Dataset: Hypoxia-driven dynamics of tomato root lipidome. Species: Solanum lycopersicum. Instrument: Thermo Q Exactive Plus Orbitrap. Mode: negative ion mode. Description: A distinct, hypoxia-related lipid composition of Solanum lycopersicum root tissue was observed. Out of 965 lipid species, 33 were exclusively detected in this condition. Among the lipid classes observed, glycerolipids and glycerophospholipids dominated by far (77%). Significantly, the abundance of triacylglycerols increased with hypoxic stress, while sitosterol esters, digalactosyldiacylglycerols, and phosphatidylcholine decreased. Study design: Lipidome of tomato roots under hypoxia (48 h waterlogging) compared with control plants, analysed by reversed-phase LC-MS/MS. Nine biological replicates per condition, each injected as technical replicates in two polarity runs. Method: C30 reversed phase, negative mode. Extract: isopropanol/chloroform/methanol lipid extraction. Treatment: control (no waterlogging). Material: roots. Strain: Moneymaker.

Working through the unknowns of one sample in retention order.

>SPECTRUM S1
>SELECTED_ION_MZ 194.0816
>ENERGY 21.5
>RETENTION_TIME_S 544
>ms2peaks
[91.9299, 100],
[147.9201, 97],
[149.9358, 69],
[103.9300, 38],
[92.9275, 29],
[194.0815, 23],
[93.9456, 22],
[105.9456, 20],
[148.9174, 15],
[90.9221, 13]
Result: Likely inorganic or metal-containing ion. Confidence 0.80. The spectrum may be mixed.

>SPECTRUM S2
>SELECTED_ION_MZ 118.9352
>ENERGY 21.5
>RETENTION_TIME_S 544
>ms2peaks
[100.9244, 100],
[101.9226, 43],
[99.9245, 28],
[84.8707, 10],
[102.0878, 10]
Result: Likely inorganic or metal-containing ion. This scan alone may not settle the call. Confidence 0.78. The spectrum may be mixed.

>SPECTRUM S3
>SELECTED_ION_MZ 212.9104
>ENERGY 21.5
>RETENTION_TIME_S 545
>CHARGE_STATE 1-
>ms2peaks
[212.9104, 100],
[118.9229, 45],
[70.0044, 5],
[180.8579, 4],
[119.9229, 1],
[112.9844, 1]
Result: Likely inorganic or metal-containing ion. Confidence 0.80.

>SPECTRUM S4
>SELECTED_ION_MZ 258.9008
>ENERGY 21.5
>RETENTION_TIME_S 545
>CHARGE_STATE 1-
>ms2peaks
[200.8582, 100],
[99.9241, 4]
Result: Likely inorganic or metal-containing ion. This scan alone may not settle the call. Confidence 0.78.

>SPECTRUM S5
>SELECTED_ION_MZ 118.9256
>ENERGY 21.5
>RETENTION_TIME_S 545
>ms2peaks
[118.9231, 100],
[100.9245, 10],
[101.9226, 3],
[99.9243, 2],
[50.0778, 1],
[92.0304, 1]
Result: Likely inorganic or metal-containing ion. Confidence 0.80. The spectrum may be mixed.

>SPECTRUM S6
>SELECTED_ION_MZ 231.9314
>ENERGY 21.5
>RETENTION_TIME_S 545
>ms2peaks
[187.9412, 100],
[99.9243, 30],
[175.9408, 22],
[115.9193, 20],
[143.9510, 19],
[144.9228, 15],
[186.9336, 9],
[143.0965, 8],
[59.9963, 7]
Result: Likely inorganic or metal-containing ion. Confidence 0.80.

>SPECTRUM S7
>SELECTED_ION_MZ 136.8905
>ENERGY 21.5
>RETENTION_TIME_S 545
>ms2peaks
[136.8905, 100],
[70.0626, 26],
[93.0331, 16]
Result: Likely inorganic or metal-containing ion. This scan alone may not settle the call. Confidence 0.78.

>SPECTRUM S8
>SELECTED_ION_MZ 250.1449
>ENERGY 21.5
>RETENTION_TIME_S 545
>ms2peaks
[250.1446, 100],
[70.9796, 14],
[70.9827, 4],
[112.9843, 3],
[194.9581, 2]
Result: Likely inorganic or metal-containing ion. This scan alone may not settle the call. Confidence 0.78.

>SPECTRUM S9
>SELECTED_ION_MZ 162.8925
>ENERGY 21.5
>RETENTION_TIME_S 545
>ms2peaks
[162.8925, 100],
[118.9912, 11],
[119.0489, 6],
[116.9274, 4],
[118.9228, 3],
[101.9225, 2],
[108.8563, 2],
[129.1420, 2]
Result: Likely inorganic or metal-containing ion. This scan alone may not settle the call. Confidence 0.78.

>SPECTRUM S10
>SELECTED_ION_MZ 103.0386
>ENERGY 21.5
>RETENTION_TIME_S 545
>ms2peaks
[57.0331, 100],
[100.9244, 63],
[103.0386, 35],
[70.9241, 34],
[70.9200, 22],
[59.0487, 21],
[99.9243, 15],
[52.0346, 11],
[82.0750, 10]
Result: Neutral losses: CH2O2 to 57.0331. Formula: undetermined. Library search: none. The spectrum may be mixed.

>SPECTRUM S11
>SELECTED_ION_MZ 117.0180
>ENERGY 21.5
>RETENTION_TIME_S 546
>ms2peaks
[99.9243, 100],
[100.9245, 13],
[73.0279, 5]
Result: Likely inorganic or metal-containing ion. This scan alone may not settle the call. Confidence 0.78. The spectrum may be mixed.

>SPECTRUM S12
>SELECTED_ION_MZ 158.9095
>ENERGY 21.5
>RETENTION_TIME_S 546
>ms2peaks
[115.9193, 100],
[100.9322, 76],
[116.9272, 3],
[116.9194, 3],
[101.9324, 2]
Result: Likely inorganic or metal-containing ion. Confidence 0.80. The spectrum may be mixed.

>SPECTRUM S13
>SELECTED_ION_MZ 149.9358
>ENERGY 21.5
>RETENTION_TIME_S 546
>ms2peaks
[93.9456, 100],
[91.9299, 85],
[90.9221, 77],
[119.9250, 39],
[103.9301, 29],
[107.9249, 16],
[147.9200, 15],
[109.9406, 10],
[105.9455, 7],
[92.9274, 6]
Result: Likely inorganic or metal-containing ion. Confidence 0.80.

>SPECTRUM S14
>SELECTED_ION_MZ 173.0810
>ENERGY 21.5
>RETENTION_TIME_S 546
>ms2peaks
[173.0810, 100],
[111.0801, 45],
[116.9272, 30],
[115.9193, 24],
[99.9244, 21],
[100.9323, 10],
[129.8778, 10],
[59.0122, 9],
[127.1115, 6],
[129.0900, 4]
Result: Likely inorganic or metal-containing ion. This scan alone may not settle the call. Confidence 0.78.

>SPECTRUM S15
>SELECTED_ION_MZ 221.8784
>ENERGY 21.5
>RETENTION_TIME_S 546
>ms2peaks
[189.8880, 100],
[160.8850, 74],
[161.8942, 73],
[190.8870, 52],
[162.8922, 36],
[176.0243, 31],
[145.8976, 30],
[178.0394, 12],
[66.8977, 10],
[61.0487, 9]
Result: Likely inorganic or metal-containing ion. Confidence 0.80.
